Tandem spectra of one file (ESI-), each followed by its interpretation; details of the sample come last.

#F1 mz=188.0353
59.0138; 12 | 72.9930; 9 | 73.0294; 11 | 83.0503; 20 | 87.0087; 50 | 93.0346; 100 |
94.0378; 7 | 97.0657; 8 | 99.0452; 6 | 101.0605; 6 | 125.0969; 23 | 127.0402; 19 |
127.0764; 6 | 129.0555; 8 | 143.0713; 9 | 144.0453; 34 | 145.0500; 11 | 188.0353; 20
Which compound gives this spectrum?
Neutral losses: CO2 to 144.0453. Fragments with one fitting formula: 93.0346 C6H5O-. Commonly read as 93.0346 (phenolate), though other structures fit. No formula scored well. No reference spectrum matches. Observed at 10 s. Energy setting: 30.

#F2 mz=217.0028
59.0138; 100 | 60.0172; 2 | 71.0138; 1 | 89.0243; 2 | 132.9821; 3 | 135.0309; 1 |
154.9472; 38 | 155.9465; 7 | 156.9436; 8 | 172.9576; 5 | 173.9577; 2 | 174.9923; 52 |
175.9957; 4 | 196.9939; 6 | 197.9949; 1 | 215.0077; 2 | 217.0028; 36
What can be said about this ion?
Neutral losses: C2H2O to 174.9923. Fragments with one fitting formula: 59.0138 C2H3O2-. No formula scored well. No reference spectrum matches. Observed at 62 s. Energy setting: 30.

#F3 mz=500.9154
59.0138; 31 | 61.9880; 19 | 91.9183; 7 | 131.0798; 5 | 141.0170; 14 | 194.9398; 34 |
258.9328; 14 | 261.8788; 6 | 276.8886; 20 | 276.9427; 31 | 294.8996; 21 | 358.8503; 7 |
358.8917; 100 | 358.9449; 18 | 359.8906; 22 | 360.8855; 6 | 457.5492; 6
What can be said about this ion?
Reads as inorganic or metal-containing ion. Confidence 0.65. Observed at 118 s. Energy setting: 30.

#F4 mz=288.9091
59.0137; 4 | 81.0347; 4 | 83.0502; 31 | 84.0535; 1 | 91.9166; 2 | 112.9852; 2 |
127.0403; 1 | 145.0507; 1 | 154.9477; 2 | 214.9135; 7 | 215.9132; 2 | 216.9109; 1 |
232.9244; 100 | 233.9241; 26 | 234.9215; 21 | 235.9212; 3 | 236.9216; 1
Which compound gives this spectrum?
Reads as inorganic or metal-containing ion. Confidence 0.80. Observed at 297 s. Energy setting: 30.

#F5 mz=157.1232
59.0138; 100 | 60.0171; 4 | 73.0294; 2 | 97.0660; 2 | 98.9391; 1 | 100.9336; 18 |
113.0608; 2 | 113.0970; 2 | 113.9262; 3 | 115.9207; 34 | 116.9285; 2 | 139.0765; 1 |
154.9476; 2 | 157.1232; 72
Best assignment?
Likely formula C9H18O2 ([M-H]-, ion C9H17O2-). Confidence 0.74. Observed at 329 s. Energy setting: 30.
Peaks: m/z 59.0138 C2H3O2-; m/z 157.1232 precursor

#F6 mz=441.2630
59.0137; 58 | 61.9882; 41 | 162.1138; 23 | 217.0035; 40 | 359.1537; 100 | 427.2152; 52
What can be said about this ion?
Fragments with one fitting formula: 162.1138 C7H16NO3-, 59.0137 C2H3O2-. No formula scored well. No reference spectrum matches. Observed at 511 s. Energy setting: 30.

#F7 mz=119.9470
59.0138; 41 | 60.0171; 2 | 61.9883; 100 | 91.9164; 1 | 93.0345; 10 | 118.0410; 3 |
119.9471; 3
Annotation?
No formula scored well. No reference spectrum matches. Observed at 514 s. Energy setting: 30.

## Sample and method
Organism: Homo sapiens
MS platform: Thermo Q Exactive Orbitrap
Study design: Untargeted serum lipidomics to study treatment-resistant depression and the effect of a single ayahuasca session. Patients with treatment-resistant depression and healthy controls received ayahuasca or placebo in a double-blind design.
Material: blood serum
Clinical group: healthy control
Run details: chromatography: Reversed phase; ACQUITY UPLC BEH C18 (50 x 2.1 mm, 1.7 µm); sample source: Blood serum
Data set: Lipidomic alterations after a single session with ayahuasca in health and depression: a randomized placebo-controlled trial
